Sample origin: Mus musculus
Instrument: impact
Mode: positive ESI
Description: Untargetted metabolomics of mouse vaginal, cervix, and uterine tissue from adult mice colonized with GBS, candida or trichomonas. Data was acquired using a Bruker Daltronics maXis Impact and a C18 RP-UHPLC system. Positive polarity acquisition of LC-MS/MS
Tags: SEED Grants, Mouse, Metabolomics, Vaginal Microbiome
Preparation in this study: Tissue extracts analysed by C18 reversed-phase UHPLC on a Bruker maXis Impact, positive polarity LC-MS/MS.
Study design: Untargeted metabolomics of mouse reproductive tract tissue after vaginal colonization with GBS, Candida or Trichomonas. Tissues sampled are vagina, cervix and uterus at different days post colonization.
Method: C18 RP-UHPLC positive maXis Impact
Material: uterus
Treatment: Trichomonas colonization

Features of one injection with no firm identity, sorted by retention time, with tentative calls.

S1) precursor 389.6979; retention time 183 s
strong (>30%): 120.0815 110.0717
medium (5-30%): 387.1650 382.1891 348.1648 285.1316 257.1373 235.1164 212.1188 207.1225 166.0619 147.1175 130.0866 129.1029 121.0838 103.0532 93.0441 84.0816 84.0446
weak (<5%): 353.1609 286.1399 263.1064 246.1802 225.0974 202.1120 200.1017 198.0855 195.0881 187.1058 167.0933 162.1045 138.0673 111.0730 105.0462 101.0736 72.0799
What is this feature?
Small ions: 147.1175 C11H15+, 120.0815 C8H10N+, 84.0816 C5H10N+, 84.0446 C4H6NO+.

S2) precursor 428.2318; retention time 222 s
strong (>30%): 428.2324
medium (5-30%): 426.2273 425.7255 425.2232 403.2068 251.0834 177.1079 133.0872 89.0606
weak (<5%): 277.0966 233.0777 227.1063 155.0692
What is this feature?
Small ions: 133.0872 C6H13O3+, 89.0606 C4H9O2+.

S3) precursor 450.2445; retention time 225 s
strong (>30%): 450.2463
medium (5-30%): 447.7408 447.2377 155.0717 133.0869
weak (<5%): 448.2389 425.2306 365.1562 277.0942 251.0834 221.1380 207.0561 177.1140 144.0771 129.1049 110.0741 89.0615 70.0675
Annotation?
Small ions: 155.0717 C8H11O3+, 144.0771 C5H10N3O2+.

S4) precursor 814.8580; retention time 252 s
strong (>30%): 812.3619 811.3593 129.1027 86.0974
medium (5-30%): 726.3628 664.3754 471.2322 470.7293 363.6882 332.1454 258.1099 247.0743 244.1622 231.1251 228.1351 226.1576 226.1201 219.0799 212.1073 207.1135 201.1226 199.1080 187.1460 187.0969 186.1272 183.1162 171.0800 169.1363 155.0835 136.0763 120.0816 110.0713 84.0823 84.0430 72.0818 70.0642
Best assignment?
Small ions: 120.0816 C8H10N+, 110.0713 C5H8N3+, 86.0974 C5H12N+, 84.0823 C5H10N+, 72.0818 C4H10N+.

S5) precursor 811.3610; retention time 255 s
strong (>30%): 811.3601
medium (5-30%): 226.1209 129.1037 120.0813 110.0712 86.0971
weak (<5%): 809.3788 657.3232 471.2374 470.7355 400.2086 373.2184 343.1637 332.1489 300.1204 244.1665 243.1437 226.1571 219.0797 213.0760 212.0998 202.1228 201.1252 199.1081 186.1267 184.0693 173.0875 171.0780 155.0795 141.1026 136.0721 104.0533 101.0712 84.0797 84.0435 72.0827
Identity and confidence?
Small ions: 129.1037 C6H13N2O+, 120.0813 C8H10N+, 110.0712 C5H8N3+, 101.0712 C4H9N2O+, 86.0971 C5H12N+.

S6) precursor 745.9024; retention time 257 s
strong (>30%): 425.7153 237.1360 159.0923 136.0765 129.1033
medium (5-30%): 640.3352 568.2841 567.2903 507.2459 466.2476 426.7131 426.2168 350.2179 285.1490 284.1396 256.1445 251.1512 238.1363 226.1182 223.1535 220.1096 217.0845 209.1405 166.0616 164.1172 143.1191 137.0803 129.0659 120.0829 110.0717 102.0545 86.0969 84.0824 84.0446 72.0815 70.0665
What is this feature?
Small ions: 159.0923 C10H11N2+, 143.1191 C7H15N2O+, 129.0659 C5H9N2O2+, 102.0545 C4H8NO2+, 86.0969 C5H12N+, 84.0446 C4H6NO+, 72.0815 C4H10N+, 70.0665 C4H8N+.

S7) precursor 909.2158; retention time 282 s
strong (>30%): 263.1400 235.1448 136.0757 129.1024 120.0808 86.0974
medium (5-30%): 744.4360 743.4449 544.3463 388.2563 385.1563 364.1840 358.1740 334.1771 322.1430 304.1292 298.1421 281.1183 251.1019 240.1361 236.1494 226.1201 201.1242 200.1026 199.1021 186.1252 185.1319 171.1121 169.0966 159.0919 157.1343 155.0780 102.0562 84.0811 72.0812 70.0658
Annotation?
Small ions: 159.0919 C10H11N2+, 120.0808 C8H10N+, 102.0562 C4H8NO2+, 86.0974 C5H12N+, 84.0811 C5H10N+, 72.0812 C4H10N+, 70.0658 C4H8N+.

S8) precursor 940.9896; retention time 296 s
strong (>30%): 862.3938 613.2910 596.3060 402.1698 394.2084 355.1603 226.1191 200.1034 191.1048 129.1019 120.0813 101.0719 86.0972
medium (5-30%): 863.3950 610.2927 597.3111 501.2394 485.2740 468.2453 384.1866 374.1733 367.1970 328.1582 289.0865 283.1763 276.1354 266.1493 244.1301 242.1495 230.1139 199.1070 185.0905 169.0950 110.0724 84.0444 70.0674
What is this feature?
Small ions: 120.0813 C8H10N+, 101.0719 C4H9N2O+, 86.0972 C5H12N+, 84.0444 C4H6NO+.

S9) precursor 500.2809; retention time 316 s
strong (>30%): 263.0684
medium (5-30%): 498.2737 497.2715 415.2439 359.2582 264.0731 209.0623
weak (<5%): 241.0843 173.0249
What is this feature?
Formula candidates: C25H43NO7P+ (score 0.08, explains 84%).

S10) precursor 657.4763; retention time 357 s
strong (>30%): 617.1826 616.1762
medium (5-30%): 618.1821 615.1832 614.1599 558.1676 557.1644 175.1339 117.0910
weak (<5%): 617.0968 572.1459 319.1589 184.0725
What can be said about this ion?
Ion formula probably C33H69O12+. This scan alone may not settle the call. Much of the strong signal is not assigned to this ion.

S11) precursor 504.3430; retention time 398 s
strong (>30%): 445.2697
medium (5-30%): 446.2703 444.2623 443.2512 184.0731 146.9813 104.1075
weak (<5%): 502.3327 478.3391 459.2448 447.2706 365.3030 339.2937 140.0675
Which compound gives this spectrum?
A weak lead: LPC O-16:0, C24H52NO6P, [M+Na]+.
Fragment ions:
445.2697 C21H43NaO6P+
365.3030 C21H42NaO3+
104.1075 C5H14NO+

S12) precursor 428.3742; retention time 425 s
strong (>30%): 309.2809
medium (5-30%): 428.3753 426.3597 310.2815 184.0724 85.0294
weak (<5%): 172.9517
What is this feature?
[M]+ of C25H50NO4; a weak lead is CCCCCCCCC=CCCCCCCCC(=O)OCC[N+](C)(CCO)CCO or something close to it.
Chance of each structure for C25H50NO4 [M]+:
CCCCCCCCC=CCCCCCCCC(=O)OCC[N+](C)(CCO)CCO: 0.56
other: 0.44
Fragment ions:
428.3753 C25H50NO4+ precursor
309.2809 C20H37O2+
85.0294 C4H5O2+

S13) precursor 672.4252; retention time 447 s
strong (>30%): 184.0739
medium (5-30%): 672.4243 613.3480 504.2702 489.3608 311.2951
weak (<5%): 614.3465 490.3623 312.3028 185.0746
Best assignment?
Ion formula probably C33H64NNaO9P+.
Fragment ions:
672.4243 C33H64NNaO9P+ precursor
613.3480 C30H55NaO9P+
504.2702 C22H44NNaO8P+
311.2951 C20H39O2+

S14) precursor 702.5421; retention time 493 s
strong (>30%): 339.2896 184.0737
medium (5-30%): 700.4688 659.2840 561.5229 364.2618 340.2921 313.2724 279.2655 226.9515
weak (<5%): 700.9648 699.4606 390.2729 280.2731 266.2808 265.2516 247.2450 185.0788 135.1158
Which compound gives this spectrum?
Ion formula probably C39H77NO7P+. Class: Glycerophospholipids. This scan alone may not settle the call.
Fragment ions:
364.2618 C18H39NO4P+
339.2896 C21H39O3+
184.0737 C5H15NO4P+

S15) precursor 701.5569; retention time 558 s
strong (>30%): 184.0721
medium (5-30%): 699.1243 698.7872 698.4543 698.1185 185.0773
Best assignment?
Ion formula probably C39H78N2O6P+. This scan alone may not settle the call.

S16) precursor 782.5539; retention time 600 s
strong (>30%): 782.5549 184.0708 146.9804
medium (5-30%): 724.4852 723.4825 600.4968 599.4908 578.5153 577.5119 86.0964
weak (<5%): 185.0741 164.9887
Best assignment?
Precursor loses C3H9N to 723.4825. Small ions: 86.0964 C5H12N+.
